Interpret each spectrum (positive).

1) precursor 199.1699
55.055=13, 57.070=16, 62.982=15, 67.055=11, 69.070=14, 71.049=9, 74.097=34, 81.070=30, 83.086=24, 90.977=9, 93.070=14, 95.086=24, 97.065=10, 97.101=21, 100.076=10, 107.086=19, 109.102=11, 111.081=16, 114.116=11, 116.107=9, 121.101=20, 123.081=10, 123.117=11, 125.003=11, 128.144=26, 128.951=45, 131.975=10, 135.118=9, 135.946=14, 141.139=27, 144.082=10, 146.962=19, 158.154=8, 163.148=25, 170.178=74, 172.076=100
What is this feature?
Ion C12H23O2+, likely [M+H]+ of C12H22O2; structure open. Some main peaks are unassigned, so the spectrum may be mixed. RT 332 s.

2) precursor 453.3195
55.055=14 [C4H7+], 67.055=10 [C5H7+], 81.070=23 [C6H9+], 83.086=9 [C6H11+], 85.029=25 [C4H5O2+], 89.060=15, 93.070=15 [C7H9+], 95.086=19 [C7H11+], 105.070=12 [C8H9+], 109.101=18 [C8H13+], 115.037=45 [C3H8NaO3+], 119.086=10 [C9H11+], 121.102=12 [C9H13+], 123.117=9 [C9H15+], 133.102=13 [C10H13+], 135.117=24 [C10H15+], 137.060=37 [C8H9O2+], 145.102=11 [C11H13+], 147.117=9 [C11H15+], 149.133=9 [C11H17+], 155.011=15, 159.117=10 [C12H15+], 161.133=12 [C12H17+], 163.148=9 [C12H19+], 165.091=10 [C10H13O2+], 175.148=8 [C13H19+], 177.091=20 [C11H13O2+], 177.164=11 [C13H21+], 189.164=10 [C14H21+], 203.180=13 [C15H23+], 205.159=16 [C14H21O+], 249.185=9 [C16H25O2+], 303.233=8, 409.346=14, 419.317=9, 453.320=100 [precursor]
What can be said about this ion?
Ion C24H46NaO6+, likely [M+Na]+ of C24H46O6; structure open. This scan alone may not settle the call. (p = 0.76). RT 332 s.

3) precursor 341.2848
69.070=3, 81.070=11 [C6H9+], 90.977=5, 91.890=3, 93.070=4, 95.049=5 [C6H7O+], 95.086=13 [C7H11+], 97.101=5 [C7H13+], 105.034=58 [C7H5O+], 107.086=5 [C8H11+], 109.102=8 [C8H13+], 121.102=7 [C9H13+], 123.117=5 [C9H15+], 133.102=5 [C10H13+], 135.117=8 [C10H15+], 147.117=5 [C11H15+], 149.133=7 [C11H17+], 159.117=7 [C12H15+], 161.133=4, 163.075=100, 163.149=4, 171.117=3, 173.133=4, 175.149=4 [C13H19+], 177.129=3, 187.149=5 [C14H19+], 189.164=4, 205.160=4, 213.165=4, 227.180=4, 229.196=4, 236.238=9, 298.275=9, 323.274=42 [C24H35+ loss of H2O], 324.277=10, 341.284=30 [precursor]
What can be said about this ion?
Tentative composition C24H37O+. (p = 0.74). RT 339 s.
Ranked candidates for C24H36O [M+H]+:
  C#CCC(C)C1CCC2C3CC=C4CC(O)CCC4(C)C3CCC12C, p=0.18
  other, p=0.82

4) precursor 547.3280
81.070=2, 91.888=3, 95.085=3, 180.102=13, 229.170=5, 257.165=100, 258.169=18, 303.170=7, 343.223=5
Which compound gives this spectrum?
Ranked ion formulas (unconfirmed): C32H43N4O4+ (score 0.12, explains 88%). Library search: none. RT 340 s.

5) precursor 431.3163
69.070=31 [C5H9+], 81.070=15 [C6H9+], 90.977=16, 95.086=24 [C7H11+], 97.065=13 [C6H9O+], 107.086=19 [C8H11+], 109.101=14 [C8H13+], 119.086=39 [C9H11+], 121.065=11 [C8H9O+], 125.096=21 [C8H13O+], 135.081=10 [C9H11O+], 139.076=56 [C8H11O2+], 145.102=16 [C11H13+], 147.117=13 [C11H15+], 149.133=24 [C11H17+], 151.076=40 [C9H11O2+], 157.101=13 [C12H13+], 158.964=11, 159.117=13 [C12H15+], 161.133=17 [C12H17+], 165.092=12 [C10H13O2+], 191.107=15 [C12H15O2+], 205.123=10 [C13H17O2+], 241.195=11, 251.180=40, 253.195=10 [C19H25+], 255.211=17 [C19H27+], 269.191=54 [C19H25O+], 270.193=11, 271.206=39 [C19H27O+], 273.221=36 [C19H29O+], 287.201=100 [C19H27O2+], 288.205=19, 311.295=87 [C20H39O2+], 312.299=37, 431.316=37 [precursor]
Identity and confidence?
[M+H]+ of C27H42O4; probably Ruscogenin, CC1CCC2(OC1)OC1CC3C4CC=C5CC(O)CC(O)C5(C)C4CCC3(C)C1C2C or a near isomer. (p = 0.80). RT 342 s.
Ranked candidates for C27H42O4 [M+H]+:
  Yuccagenin, CC1CCC2(OC1)OC1CC3C4CC=C5CC(O)C(O)CC5(C)C4CCC3(C)C1C2C, p=0.07
  Ruscogenin, CC1CCC2(OC1)OC1CC3C4CC=C5CC(O)CC(O)C5(C)C4CCC3(C)C1C2C, p=0.07
  other, p=0.86

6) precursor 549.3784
55.055=9 [C4H7+], 57.070=10 [C4H9+], 67.055=17 [C5H7+], 69.070=22 [C5H9+], 71.086=11 [C5H11+], 81.070=31 [C6H9+], 83.086=15 [C6H11+], 89.060=24, 91.054=10 [C7H7+], 93.070=19 [C7H9+], 95.086=22 [C7H11+], 97.065=13 [C6H9O+], 99.081=11 [C6H11O+], 107.086=10 [C8H11+], 109.102=16 [C8H13+], 119.086=11 [C9H11+], 121.102=16 [C9H13+], 133.087=12, 133.102=14 [C10H13+], 135.117=14 [C10H15+], 145.102=9 [C11H13+], 159.117=9 [C12H15+], 171.117=13 [C13H15+], 180.102=11, 258.169=8, 261.147=23, 263.163=10, 283.188=12, 289.178=27, 290.220=9, 291.194=11, 297.168=87, 298.171=10, 299.184=10, 325.199=46, 549.378=100 [precursor]
Which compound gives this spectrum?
Tentative composition C32H53O7+. This ion alone may not settle the call. (p = 0.63). RT 343 s.

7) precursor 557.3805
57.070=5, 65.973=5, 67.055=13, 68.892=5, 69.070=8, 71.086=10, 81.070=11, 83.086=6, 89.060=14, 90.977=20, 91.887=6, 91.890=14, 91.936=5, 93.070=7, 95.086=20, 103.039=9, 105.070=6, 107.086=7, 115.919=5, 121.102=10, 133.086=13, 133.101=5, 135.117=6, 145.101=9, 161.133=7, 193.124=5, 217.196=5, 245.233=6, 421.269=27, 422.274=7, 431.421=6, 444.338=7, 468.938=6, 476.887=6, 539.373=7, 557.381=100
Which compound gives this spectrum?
Low-mass fragments fit 161.133 C12H17+, 145.101 C11H13+, 135.117 C10H15+, 133.101 C10H13+, 133.086 C6H13O3+, 121.102 C9H13+, 107.086 C8H11+, 105.070 C8H9+, 103.039 C4H7O3+, 95.086 C7H11+, 93.070 C7H9+, 89.060 C4H9O2+, 83.086 C6H11+, 81.070 C6H9+, 71.086 C5H11+, 69.070 C5H9+, 67.055 C5H7+, 57.070 C4H9+. No confident formula. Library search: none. RT 344 s.

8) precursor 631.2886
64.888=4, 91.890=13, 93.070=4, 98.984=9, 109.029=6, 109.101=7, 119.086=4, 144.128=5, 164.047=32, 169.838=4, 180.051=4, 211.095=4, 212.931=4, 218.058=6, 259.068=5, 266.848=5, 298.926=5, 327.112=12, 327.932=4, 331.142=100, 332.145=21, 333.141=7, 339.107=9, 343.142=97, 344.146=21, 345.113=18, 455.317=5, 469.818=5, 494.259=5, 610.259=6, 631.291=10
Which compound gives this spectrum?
Low-mass fragments fit 109.101 C8H13+, 109.029 C6H5O2+. No confident formula. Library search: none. RT 344 s.

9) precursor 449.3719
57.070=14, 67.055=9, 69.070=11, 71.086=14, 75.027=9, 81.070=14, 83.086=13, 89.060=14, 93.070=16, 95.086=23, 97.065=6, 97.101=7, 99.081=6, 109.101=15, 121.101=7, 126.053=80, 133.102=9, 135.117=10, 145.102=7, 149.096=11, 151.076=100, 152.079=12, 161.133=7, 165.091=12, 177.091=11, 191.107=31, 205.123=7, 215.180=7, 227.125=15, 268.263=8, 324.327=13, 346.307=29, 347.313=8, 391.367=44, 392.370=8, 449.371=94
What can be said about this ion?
Low-mass fragments fit 165.091 C10H13O2+, 161.133 C12H17+, 149.096 C10H13O+, 145.102 C11H13+, 135.117 C10H15+, 133.102 C10H13+, 121.101 C9H13+, 109.101 C8H13+, 99.081 C6H11O+, 97.101 C7H13+, 97.065 C6H9O+, 95.086 C7H11+, 93.070 C7H9+, 89.060 C4H9O2+, 83.086 C6H11+, 81.070 C6H9+, 71.086 C5H11+, 69.070 C5H9+, 67.055 C5H7+, 57.070 C4H9+. No confident formula. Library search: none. RT 344 s.

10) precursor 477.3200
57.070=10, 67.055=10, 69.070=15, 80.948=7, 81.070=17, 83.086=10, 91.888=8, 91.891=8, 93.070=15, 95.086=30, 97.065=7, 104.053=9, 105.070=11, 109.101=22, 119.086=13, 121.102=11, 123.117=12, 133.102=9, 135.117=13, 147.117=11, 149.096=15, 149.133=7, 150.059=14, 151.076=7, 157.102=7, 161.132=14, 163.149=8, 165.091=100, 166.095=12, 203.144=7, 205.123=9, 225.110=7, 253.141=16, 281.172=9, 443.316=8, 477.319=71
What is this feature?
Low-mass fragments fit 163.149 C12H19+, 161.132 C12H17+, 157.102 C12H13+, 151.076 C9H11O2+, 149.133 C11H17+, 149.096 C10H13O+, 147.117 C11H15+, 135.117 C10H15+, 133.102 C10H13+, 123.117 C9H15+, 121.102 C9H13+, 119.086 C9H11+, 109.101 C8H13+, 105.070 C8H9+, 97.065 C6H9O+, 95.086 C7H11+, 93.070 C7H9+, 83.086 C6H11+, 81.070 C6H9+, 69.070 C5H9+, 67.055 C5H7+, 57.070 C4H9+. Ranked ion formulas (unconfirmed): C28H45O6+ (score 0.13, explains 86%). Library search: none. RT 345 s.

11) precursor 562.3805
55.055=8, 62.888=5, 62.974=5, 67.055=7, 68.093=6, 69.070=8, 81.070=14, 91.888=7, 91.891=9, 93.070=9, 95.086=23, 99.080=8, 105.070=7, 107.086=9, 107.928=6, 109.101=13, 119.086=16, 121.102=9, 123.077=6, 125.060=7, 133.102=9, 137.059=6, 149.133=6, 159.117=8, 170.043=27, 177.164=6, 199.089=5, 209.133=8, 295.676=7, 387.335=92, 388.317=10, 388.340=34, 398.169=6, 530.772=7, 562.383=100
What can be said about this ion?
Low-mass fragments fit 159.117 C12H15+, 149.133 C11H17+, 133.102 C10H13+, 125.060 C7H9O2+, 121.102 C9H13+, 119.086 C9H11+, 109.101 C8H13+, 107.086 C8H11+, 105.070 C8H9+, 99.080 C6H11O+, 95.086 C7H11+, 93.070 C7H9+, 81.070 C6H9+, 69.070 C5H9+, 67.055 C5H7+, 55.055 C4H7+. No confident formula. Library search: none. RT 345 s.

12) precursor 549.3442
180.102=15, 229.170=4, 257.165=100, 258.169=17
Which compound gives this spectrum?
Ranked ion formulas (unconfirmed): C32H45N4O4+ (score 0.21, explains 95%). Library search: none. RT 348 s.

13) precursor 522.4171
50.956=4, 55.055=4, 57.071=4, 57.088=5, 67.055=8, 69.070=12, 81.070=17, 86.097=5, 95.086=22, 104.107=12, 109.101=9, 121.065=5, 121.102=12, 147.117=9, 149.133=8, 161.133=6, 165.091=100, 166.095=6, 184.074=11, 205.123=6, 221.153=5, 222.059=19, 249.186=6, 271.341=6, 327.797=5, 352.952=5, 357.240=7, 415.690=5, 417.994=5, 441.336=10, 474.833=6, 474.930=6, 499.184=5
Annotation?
Ranked ion formulas (unconfirmed): C31H56NO5+ (score 0.50, explains 79%). If C31H56NO5+: peaks explained: 441.336 C29H45O3+, 249.186 C16H25O2+, 221.153 C14H21O2+, 205.123 C13H17O2+, 165.091 C10H13O2+, 161.133 C12H17+, 149.133 C11H17+, 147.117 C11H15+, 121.102 C9H13+, 121.065 C8H9O+, 109.101 C8H13+, 95.086 C7H11+, 81.070 C6H9+, 69.070 C5H9+, 67.055 C5H7+, 55.055 C4H7+. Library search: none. RT 352 s.

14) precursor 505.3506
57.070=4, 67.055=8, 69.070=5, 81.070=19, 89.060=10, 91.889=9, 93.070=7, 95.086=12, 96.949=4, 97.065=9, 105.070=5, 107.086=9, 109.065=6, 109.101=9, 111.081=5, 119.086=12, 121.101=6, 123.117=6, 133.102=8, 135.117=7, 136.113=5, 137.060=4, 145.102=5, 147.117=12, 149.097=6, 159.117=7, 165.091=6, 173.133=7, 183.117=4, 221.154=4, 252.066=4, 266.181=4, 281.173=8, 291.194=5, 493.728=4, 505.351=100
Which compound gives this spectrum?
Low-mass fragments fit 173.133 C13H17+, 159.117 C12H15+, 147.117 C11H15+, 145.102 C11H13+, 137.060 C8H9O2+, 136.113 C9H14N+, 135.117 C10H15+, 133.102 C10H13+, 123.117 C9H15+, 121.101 C9H13+, 119.086 C9H11+, 111.081 C7H11O+, 109.101 C8H13+, 109.065 C7H9O+, 107.086 C8H11+, 105.070 C8H9+, 97.065 C6H9O+, 95.086 C7H11+, 93.070 C7H9+, 89.060 C4H9O2+, 81.070 C6H9+, 69.070 C5H9+, 67.055 C5H7+, 57.070 C4H9+. Ranked ion formulas (unconfirmed): C28H50NaO6+ (score 0.18, explains 95%). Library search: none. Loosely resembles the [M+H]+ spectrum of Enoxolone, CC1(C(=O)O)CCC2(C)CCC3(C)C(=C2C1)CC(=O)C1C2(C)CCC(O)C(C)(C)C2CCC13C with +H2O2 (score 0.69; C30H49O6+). RT 354 s.

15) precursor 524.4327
57.070=13 [C4H9+], 59.050=5 [C3H7O+], 67.055=8 [C5H7+], 69.070=11 [C5H9+], 71.086=9 [C5H11+], 81.070=17 [C6H9+], 83.086=8 [C6H11+], 85.101=9 [C6H13+], 87.044=7 [C4H7O2+], 89.060=17, 93.070=4, 95.086=21 [C7H11+], 97.101=7 [C7H13+], 103.039=33 [C4H7O3+], 103.076=10 [C5H11O2+], 105.070=5 [C8H9+], 107.086=4 [C8H11+], 109.101=9 [C8H13+], 119.086=5 [C9H11+], 121.102=8 [C9H13+], 123.117=9 [C9H15+], 131.086=4 [C10H11+], 133.086=7, 135.117=8 [C10H15+], 147.117=6 [C11H15+], 149.097=7 [C10H13O+], 157.102=5 [C12H13+], 163.112=7 [C11H15O+], 165.091=100 [C10H13O2+], 166.095=11, 189.128=4 [C13H17O+], 191.107=7 [C12H15O2+], 205.123=9 [C13H17O2+], 425.342=5 [C29H45O2+ loss of C2H13NO3], 443.352=18 [C29H47O3+ loss of C2H11NO2], 444.355=10
Which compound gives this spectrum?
Ion C31H58NO5+, likely [M+NH4]+ of C31H54O5; structure open. (p = 0.73). RT 361 s.

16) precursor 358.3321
55.055=5 [C4H7+], 57.070=4, 60.045=22 [C2H6NO+], 67.055=10 [C5H7+], 69.070=10 [C5H9+], 70.065=6 [C4H8N+], 71.050=4, 71.086=4, 81.070=17 [C6H9+], 83.086=14 [C6H11+], 88.076=47 [C4H10NO+], 90.055=4, 93.070=4 [C7H9+], 95.086=26 [C7H11+], 97.101=8 [C7H13+], 102.092=4 [C5H12NO+], 109.101=13 [C8H13+], 111.117=5 [C8H15+], 121.102=6 [C9H13+], 133.101=4 [C10H13+], 135.117=8 [C10H15+], 147.118=4 [C11H15+], 149.133=7 [C11H17+], 163.148=4 [C12H19+], 165.091=6, 240.269=5 [C16H34N+], 252.269=34 [C17H34N+], 253.272=9, 256.264=5 [C16H34NO+], 270.279=41 [C17H36NO+ loss of C4H8O2], 271.283=11, 288.289=4, 322.311=11 [C21H40NO+ loss of 2 H2O], 340.321=100 [C21H42NO2+ loss of H2O], 341.325=27, 358.332=6 [precursor]
Which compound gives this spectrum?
Ion C21H44NO3+, likely [M+H]+ of C21H43NO3; structure open. Likely class: Sphingolipids. (p = 0.96). RT 361 s.

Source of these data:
Species: Homo sapiens
MS platform: Q Exactive
Preparation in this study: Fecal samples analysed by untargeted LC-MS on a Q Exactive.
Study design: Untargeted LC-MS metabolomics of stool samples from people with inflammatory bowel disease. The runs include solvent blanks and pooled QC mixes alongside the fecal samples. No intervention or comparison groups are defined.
Clinical group: inflammatory bowel disease
Material: feces
Study: IBD Stool Samples Metabolomics
Keywords: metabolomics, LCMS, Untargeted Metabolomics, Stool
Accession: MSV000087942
